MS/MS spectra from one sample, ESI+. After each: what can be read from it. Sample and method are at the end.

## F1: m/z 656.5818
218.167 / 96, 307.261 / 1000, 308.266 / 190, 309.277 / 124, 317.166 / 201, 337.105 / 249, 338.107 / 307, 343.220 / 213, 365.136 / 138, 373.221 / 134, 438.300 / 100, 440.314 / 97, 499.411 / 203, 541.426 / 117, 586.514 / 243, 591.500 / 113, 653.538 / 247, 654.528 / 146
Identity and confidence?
The ion is C39H78NO6+. This scan alone may not settle the call. tR 782 s.

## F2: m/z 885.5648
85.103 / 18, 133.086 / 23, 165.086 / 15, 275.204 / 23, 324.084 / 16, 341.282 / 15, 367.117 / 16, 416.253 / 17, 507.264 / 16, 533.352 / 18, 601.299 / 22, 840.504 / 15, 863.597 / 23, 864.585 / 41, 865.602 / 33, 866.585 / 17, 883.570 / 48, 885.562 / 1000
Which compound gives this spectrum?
Low-mass fragments fit 133.086 C6H13O3+. Possible markers: 133.086 (polyethylene glycol unit). tR 510 s.

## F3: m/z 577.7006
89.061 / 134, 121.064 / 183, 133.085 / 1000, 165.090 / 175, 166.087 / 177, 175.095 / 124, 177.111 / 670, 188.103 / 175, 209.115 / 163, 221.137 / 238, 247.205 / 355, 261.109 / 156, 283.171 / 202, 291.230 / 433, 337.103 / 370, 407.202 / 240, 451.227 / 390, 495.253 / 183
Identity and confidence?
Low-mass fragments fit 133.085 C6H13O3+. Possible markers: 133.085 (polyethylene glycol unit). tR 411 s.

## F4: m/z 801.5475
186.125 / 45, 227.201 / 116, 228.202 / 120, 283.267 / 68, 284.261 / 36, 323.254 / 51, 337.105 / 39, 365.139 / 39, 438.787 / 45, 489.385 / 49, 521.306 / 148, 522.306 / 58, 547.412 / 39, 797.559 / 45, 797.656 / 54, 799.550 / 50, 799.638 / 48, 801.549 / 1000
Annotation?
No confident match or formula. tR 670 s.

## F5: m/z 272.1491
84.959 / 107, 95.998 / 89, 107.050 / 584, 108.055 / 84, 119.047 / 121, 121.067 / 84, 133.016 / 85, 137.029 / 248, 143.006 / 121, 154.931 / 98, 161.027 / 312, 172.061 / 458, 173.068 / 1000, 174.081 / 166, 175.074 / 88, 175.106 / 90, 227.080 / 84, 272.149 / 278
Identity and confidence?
Low-mass fragments fit 107.050 C7H7O+. Formula candidates: C13H22NO5+ 0.27. tR 238 s.

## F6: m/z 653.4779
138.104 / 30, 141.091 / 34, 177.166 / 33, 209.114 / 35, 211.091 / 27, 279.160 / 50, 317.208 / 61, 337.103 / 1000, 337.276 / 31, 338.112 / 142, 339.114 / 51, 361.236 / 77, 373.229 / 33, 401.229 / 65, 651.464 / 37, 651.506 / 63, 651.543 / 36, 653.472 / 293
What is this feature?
Ion formula probably C39H66NaO6+. tR 639 s.

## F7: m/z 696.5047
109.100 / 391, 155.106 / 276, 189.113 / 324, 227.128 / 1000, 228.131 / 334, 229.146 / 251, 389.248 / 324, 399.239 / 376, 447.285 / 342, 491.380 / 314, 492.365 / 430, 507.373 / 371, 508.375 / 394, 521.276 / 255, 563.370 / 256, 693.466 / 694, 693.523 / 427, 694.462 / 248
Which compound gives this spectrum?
Low-mass fragments fit 109.100 C8H13+. tR 581 s.

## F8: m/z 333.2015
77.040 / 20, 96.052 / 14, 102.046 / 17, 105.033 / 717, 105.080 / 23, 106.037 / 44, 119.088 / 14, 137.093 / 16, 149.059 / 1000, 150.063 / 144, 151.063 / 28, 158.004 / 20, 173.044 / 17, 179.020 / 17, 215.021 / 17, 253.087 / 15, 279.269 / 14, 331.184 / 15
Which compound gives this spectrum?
Formula candidates: C15H29N2O6+ 0.27. tR 353 s.

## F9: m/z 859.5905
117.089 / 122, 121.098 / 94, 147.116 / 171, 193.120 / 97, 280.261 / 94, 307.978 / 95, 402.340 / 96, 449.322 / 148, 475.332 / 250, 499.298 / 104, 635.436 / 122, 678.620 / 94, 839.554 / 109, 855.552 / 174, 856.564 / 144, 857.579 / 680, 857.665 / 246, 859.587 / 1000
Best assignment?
Low-mass fragments fit 147.116 C11H15+. tR 575 s.

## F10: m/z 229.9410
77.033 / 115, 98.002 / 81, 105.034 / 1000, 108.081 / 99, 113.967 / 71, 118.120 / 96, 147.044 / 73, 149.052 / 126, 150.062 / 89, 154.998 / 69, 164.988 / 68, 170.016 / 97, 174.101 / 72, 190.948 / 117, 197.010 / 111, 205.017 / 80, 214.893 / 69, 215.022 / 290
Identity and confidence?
Not annotated. tR 826 s.

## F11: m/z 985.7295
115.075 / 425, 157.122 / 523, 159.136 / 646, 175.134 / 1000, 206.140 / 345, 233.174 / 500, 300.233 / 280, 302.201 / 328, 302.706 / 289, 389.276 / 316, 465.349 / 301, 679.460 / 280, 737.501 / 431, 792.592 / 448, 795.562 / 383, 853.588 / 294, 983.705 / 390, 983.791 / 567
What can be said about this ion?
Low-mass fragments fit 157.122 C9H17O2+, 115.075 C6H11O2+. tR 730 s.

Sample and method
Source: Homo sapiens
Instrument: maXis
Study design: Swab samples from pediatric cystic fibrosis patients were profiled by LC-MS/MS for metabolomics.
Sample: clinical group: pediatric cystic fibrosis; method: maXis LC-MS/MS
Data set: Pediatric CF samples
Accession: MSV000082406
